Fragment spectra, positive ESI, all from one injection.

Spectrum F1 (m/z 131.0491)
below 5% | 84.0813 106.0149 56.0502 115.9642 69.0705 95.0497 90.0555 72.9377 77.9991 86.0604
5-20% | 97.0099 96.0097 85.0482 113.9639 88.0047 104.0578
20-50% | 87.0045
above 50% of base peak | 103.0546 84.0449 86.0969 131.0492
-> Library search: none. No formula scored well. Mass differences fit CO to 103.0546. Fragments with one fitting formula: 103.0546 C8H7+. Retention 579 s. CE 30.

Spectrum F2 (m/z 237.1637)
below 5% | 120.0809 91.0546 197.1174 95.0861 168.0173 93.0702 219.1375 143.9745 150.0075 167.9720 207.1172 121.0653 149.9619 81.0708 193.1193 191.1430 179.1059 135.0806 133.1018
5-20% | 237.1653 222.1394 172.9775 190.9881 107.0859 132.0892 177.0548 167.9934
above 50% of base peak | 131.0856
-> Best ion formula, uncertain: C18H21+. This spectrum alone may not be enough to confirm it. Retention 579 s. CE 30.
Chance of each structure: 0.06 1,1-bis(3,5-dimethylphenyl)ethanol, Cc1cc(C)cc(C(C)(O)c2cc(C)cc(C)c2)c1 as [M+H-H2O]+; 0.04 4-[1-(3,4-dimethylphenyl)ethenyl]-1,2-dimethylbenzene, C=C(c1ccc(C)c(C)c1)c1ccc(C)c(C)c1 as [M+H]+; 0.03 1-[1-(3,5-dimethylphenyl)ethenyl]-3,5-dimethylbenzene, C=C(c1cc(C)cc(C)c1)c1cc(C)cc(C)c1 as [M+H]+; 0.87 other
Annotated peaks: m/z 237.1653 C18H21+ precursor; m/z 131.0856 C10H11+ (loss of C8H10); m/z 107.0859 C8H11+ (loss of C10H10); m/z 91.0546 C7H7+ (loss of C11H14)

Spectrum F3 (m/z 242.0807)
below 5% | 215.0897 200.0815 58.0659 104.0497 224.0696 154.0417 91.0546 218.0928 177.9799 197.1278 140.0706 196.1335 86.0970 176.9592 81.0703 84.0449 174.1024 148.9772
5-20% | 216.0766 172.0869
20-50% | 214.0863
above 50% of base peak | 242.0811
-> Best ion formula, uncertain: C14H12NO3+. Retention 581 s. CE 30.
Chance of each structure for C14H11NO3 [M+H]+: 0.12 2-Hydroxy-7-methoxy-9H-carbazole-3-carbaldehyde, COc1ccc2c(c1)[nH]c1cc(O)c(C=O)cc12; 0.04 2-hydroxy-6-methoxy-9H-carbazole-3-carbaldehyde, COc1ccc2[nH]c3cc(O)c(C=O)cc3c2c1; 0.84 other
Annotated peaks: m/z 242.0811 C14H12NO3+ precursor; m/z 214.0863 C13H12NO2+ (loss of CO); m/z 104.0497 C7H6N+ (loss of C7H6O3)

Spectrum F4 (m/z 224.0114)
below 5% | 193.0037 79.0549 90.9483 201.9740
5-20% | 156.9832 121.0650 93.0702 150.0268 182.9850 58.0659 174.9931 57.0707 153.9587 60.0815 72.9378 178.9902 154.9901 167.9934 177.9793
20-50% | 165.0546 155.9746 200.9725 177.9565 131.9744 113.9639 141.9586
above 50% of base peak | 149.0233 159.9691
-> Likely inorganic or metal-containing ion. The spectrum may be mixed. Retention 584 s. CE 30.

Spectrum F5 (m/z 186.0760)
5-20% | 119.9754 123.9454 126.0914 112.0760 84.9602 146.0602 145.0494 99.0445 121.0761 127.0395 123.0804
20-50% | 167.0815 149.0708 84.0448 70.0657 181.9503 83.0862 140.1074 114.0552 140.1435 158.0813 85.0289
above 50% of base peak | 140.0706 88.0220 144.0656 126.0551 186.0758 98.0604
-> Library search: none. No formula scored well. Mass differences fit C2H2O to 144.0656, CH2O2 to 140.0706, C2H4O2 to 126.0551. Fragments with one fitting formula: 158.0813 C7H12NO3+, 144.0656 C6H10NO3+, 140.0706 C7H10NO2+, 127.0395 C6H7O3+, 126.0914 C7H12NO+, 126.0551 C6H8NO2+, 123.0804 C8H11O+, 121.0761 C7H9N2+, 114.0552 C5H8NO2+, 112.0760 C6H10NO+, 99.0445 C5H7O2+, 98.0604 C5H8NO+, 85.0289 C4H5O2+, 84.0448 C4H6NO+, 83.0862 C6H11+, 70.0657 C4H8N+. The spectrum may be mixed. Retention 585 s. CE 30.

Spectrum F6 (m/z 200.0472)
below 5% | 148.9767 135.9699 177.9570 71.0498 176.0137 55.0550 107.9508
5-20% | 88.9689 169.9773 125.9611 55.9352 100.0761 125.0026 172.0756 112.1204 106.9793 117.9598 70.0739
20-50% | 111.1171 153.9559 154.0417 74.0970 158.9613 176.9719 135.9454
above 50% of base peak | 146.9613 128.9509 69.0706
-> C9H11ClNO2+; most likely C9H10ClNO2 as [M+H]+. No structure assigned. Much of the strong signal is not assigned to this ion. The spectrum may be mixed. Retention 584 s. CE 30.

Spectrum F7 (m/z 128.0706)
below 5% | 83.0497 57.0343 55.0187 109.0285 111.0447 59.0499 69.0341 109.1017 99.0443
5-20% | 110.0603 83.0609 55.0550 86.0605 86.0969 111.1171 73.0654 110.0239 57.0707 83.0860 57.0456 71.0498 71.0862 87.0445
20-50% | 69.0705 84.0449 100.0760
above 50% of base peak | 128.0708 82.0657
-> Best ion formula, uncertain: C6H10NO2+. Retention 582 s. CE 30.
Annotated peaks: m/z 128.0708 C6H10NO2+ precursor; m/z 111.0447 C6H7O2+ (loss of NH3); m/z 110.0603 C6H8NO+ (loss of H2O); m/z 100.0760 C5H10NO+ (loss of CO); m/z 99.0443 C5H7O2+ (loss of CH3N); m/z 87.0445 C4H7O2+ (loss of C2H3N); m/z 86.0605 C4H8NO+ (loss of C2H2O); m/z 84.0449 C4H6NO+ (loss of C2H4O); m/z 83.0497 C5H7O+ (loss of CH3NO); m/z 82.0657 C5H8N+ (loss of CH2O2); m/z 73.0654 C4H9O+ (loss of C2HNO); m/z 71.0498 C4H7O+ (loss of C2H3NO); m/z 69.0705 C5H9+ (loss of CHNO2); m/z 69.0341 C4H5O+ (loss of C2H5NO); m/z 59.0499 C3H7O+ (loss of C3H3NO); m/z 57.0707 C4H9+ (loss of C2HNO2); m/z 57.0343 C3H5O+ (loss of C3H5NO); m/z 55.0550 C4H7+ (loss of C2H3NO2); m/z 55.0187 C3H3O+ (loss of C3H7NO)

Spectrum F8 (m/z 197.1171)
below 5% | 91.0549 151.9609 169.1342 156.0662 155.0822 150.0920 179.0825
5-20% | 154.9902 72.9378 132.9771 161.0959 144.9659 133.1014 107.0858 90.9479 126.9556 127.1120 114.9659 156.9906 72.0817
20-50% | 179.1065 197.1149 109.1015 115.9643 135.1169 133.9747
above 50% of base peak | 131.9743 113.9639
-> Ion formula C11H17O3+; adduct and structure open. Much of the strong signal is not assigned to this ion. Retention 582 s. CE 30.

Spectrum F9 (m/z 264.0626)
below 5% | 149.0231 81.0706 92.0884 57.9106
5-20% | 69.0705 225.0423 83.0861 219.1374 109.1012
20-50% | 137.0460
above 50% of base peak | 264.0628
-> Best ion formula, uncertain: C14H11NNaO3+. Another ion of the same compound would help confirm this. Retention 583 s. CE 30.

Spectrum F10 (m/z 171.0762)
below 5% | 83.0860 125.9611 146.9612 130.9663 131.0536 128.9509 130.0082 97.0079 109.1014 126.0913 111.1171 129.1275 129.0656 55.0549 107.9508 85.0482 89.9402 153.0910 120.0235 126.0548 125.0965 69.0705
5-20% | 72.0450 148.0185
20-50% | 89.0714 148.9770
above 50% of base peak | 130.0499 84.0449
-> [M+H-H2O]+ of C7H12N2O4; best candidate, uncertain: Aceglutamide, CC(=O)NC(CCC(N)=O)C(=O)O. The spectrum may be mixed. Retention 578 s. CE 30.
Chance of each structure for C7H12N2O4 [M+H-H2O]+: 0.55 Aceglutamide, CC(=O)NC(CCC(N)=O)C(=O)O; 0.45 other
Annotated peaks: m/z 130.0499 C5H8NO3+ (loss of C2H3N); m/z 89.0714 C3H9N2O+ (loss of C4H2O2); m/z 84.0449 C4H6NO+ (loss of C3H5NO2); m/z 83.0860 C6H11+ (loss of CN2O3); m/z 72.0450 C3H6NO+ (loss of C4H5NO2)

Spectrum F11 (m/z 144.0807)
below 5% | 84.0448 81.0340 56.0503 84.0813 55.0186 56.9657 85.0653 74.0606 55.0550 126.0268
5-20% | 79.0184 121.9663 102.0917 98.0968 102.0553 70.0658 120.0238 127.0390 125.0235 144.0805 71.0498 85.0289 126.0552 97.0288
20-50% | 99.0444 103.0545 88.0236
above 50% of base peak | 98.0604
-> Ion formula C10H10N+; adduct and structure open. Possibly formed in the source. Much of the strong signal is not assigned to this ion. The spectrum may be mixed. Retention 581 s. CE 30.

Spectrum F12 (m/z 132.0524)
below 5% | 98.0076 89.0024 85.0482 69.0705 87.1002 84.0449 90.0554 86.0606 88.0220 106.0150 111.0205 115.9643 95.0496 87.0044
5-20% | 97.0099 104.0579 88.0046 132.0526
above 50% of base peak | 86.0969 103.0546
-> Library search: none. No formula scored well. The spectrum may be mixed. Retention 581 s. CE 30.

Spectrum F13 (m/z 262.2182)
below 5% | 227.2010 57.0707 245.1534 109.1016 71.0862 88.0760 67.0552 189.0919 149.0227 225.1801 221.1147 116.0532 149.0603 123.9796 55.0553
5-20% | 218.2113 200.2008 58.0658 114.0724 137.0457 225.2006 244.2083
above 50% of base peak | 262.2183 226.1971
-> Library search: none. No formula scored well. Mass differences fit H2O to 244.2083, 2 H2O to 226.1971. Fragments with one fitting formula: 58.0658 C3H8N+. Retention 579 s. CE 30.

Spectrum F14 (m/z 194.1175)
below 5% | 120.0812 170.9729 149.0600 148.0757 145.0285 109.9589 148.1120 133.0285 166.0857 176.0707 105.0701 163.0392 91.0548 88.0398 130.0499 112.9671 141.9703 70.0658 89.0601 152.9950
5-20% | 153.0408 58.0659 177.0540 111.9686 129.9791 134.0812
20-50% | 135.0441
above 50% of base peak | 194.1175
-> Ion formula C11H16NO2+; adduct and structure open. Retention 582 s. CE 30.

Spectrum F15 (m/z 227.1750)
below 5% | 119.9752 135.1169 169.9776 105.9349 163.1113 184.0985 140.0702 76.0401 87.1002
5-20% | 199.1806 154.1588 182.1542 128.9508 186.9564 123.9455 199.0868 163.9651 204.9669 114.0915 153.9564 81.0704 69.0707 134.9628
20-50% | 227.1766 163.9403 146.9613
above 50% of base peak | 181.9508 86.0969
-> C12H23N2O2+; most likely C12H22N2O2 as [M+H]+. No structure assigned. Retention 576 s. CE 30.

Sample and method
Sample origin: Mus musculus
Mass spectrometer: Thermo Q Exactive Orbitrap
Time: day 21 after surgery
Strain: C57BL/6
Method: positive mode
Treatment: sham surgery
Material: kidney
Sample: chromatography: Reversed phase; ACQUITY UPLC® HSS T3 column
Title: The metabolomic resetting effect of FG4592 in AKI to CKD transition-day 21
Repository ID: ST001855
